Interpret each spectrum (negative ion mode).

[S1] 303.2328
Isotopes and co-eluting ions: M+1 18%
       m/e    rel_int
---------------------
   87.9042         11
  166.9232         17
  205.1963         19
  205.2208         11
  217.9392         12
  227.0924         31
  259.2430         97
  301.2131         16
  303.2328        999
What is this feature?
A weak lead: FA 20:4, C20H32O2, [M-H]-. This scan alone may not settle the call. Elutes at 4.0 min. Collision energy 25.
Assigned peaks: 205.1963 C15H25- loss of C5H6O2; 259.2430 C19H31- loss of CO2; 303.2328 precursor

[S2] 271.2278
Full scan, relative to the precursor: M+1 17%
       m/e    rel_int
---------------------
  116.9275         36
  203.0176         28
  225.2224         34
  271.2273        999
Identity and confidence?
Ion formula C16H31O3-; adduct and structure open. Elutes at 4.0 min. Collision energy 25.

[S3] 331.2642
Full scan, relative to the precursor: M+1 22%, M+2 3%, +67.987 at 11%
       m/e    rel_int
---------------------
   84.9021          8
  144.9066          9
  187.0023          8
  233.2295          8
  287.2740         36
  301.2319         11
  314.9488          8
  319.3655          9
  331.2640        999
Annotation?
C22H35O2-; most likely C22H36O2 as [M-H]-. No structure assigned. Elutes at 4.0 min. Collision energy 25.

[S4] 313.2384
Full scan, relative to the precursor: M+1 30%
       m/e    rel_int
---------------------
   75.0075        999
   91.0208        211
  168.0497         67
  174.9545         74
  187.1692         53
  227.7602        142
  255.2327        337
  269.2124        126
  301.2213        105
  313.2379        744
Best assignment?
C18H33O4-; most likely C18H34O4 as [M-H]-. No structure assigned. Elutes at 4.0 min. Collision energy 25.

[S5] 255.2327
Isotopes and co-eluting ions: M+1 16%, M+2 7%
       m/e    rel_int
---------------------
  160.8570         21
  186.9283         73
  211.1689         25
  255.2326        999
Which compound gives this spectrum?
Likely inorganic or metal-containing ion. This scan alone may not settle the call. Elutes at 4.0 min. Collision energy 25.

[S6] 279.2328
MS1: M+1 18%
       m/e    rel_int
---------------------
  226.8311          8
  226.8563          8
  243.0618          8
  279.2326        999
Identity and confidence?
Tentative composition C18H31O2-. May be an in-source fragment. Elutes at 4.0 min. Collision energy 25.

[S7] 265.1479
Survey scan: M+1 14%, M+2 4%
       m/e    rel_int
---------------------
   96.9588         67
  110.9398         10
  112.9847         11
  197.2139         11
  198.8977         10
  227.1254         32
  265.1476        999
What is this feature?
Tentative composition C12H25O4S-. Elutes at 4.0 min. Collision energy 25.

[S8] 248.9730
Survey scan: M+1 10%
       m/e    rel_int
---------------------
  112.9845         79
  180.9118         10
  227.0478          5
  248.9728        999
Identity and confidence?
Likely inorganic or metal-containing ion. This scan alone may not settle the call. Elutes at 4.1 min. Collision energy 25.

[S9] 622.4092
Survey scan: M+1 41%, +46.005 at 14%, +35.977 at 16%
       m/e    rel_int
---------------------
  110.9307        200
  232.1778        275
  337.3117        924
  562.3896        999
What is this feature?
Tentative composition C31H61NO9P-. Elutes at 4.1 min. Collision energy 25.

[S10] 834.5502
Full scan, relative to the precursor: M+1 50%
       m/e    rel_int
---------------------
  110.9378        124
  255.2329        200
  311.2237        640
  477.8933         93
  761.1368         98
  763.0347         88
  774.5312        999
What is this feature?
Ion formula C43H81NO12P-; adduct and structure open. Elutes at 4.1 min. Collision energy 25.

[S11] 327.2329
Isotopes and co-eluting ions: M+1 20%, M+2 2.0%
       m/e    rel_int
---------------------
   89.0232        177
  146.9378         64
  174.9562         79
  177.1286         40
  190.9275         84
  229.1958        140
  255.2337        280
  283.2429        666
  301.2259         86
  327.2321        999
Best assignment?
A weak lead: FA 22:6, C22H32O2, [M-H]-. Elutes at 4.1 min. Collision energy 25.
Assigned peaks: 177.1286 C12H17O- loss of C10H14O; 229.1958 C17H25- loss of C5H6O2; 283.2429 C21H31- loss of CO2; 327.2321 precursor

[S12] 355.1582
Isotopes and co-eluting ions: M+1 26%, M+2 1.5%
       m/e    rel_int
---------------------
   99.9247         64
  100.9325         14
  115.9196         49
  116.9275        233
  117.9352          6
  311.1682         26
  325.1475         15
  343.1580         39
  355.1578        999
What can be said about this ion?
Probably not a sample metabolite as such: iron adduct ion, FeC17H31O4-. Elutes at 4.1 min. Collision energy 25.

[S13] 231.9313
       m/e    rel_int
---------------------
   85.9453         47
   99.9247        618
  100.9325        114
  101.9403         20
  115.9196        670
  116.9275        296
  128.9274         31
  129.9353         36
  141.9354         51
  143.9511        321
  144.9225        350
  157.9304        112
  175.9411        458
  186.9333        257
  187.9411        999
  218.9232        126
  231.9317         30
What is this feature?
Likely inorganic or metal-containing ion. Elutes at 4.1 min. Collision energy 25.

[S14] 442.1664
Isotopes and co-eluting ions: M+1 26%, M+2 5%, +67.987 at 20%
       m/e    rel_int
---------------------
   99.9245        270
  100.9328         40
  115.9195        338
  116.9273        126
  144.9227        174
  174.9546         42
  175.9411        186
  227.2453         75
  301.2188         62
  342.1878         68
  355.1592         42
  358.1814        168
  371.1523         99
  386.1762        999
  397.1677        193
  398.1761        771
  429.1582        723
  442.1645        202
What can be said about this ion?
Probably not a sample metabolite as such: iron adduct ion, FeC17H37NO6Cl-. Elutes at 4.1 min. Collision energy 25.

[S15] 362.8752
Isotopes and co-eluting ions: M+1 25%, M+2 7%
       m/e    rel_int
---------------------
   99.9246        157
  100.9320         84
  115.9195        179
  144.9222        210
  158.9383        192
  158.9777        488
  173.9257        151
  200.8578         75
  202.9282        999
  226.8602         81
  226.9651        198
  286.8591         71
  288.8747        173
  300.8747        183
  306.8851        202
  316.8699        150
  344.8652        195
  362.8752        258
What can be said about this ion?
Likely inorganic or metal-containing ion. Elutes at 4.1 min. Collision energy 25.

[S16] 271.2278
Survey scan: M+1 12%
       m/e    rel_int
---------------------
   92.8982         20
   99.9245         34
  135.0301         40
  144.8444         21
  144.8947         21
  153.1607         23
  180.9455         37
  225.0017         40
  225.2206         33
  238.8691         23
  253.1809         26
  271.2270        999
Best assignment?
Tentative composition C16H31O3-. Elutes at 4.1 min. Collision energy 25.

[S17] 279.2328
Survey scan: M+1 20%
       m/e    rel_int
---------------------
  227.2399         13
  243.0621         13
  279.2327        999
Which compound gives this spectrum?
Ion formula C18H31O2-; adduct and structure open. May be an in-source fragment. Elutes at 4.2 min. Collision energy 25.

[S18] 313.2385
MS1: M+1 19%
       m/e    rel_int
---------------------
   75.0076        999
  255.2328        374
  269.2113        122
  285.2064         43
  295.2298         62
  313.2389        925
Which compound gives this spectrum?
C18H33O4-; most likely C18H34O4 as [M-H]-. No structure assigned. Elutes at 4.2 min. Collision energy 25.

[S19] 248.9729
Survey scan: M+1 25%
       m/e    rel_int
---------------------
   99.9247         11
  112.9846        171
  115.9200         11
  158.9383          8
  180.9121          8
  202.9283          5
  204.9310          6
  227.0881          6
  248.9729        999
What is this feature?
Likely inorganic or metal-containing ion. Elutes at 4.2 min. Collision energy 25.

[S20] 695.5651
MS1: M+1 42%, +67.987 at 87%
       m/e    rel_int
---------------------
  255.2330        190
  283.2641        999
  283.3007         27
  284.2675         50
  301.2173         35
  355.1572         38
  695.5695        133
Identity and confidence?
Tentative formulas, best first: C44H76N2O2P- 0.40. Elutes at 4.2 min. Collision energy 25.

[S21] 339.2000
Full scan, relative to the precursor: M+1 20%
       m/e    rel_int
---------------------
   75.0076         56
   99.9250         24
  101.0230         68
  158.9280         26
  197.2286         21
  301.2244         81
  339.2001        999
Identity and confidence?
Tentative composition C18H28NO5-. What was isolated is the M+1 isotope of that ion. Elutes at 4.2 min. Collision energy 25.

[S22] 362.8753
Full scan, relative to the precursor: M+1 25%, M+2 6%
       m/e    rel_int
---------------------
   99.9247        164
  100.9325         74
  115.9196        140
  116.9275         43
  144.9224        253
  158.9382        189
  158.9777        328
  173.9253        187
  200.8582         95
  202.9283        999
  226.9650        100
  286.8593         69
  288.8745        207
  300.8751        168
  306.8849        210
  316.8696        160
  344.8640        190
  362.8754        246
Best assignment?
Likely inorganic or metal-containing ion. Elutes at 4.2 min. Collision energy 25.

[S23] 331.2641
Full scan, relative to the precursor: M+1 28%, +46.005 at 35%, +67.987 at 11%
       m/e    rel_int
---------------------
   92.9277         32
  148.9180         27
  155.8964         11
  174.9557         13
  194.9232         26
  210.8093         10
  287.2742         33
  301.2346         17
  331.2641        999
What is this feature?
C22H35O2-; most likely C22H36O2 as [M-H]-. No structure assigned. Elutes at 4.2 min. Collision energy 25.

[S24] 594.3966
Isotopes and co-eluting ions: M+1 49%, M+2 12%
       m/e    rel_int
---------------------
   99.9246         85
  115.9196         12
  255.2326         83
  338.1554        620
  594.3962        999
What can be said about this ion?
Tentative formulas, best first: C30H61NO6PS- 0.74; C40H52NO3- 0.26. Under C30H61NO6PS-: peaks explained: 338.1554 C14H29NO4PS-, 255.2326 C16H31O2-. Elutes at 4.3 min. Collision energy 25.

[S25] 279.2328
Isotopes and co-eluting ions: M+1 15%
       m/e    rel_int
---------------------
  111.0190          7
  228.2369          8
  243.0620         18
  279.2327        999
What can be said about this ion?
Ion formula C18H31O2-; adduct and structure open. May be an in-source fragment. Elutes at 4.3 min. Collision energy 25.

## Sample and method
Mass spectrometer: Thermo Q Exactive Plus Orbitrap
Run type: pooled QC
Method: negative mode, reversed phase C18
Run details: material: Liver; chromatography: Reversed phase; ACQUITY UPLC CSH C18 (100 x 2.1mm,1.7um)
Study: Lipidomics study on the effect of LBP protein on hepatic lipid composition in mice
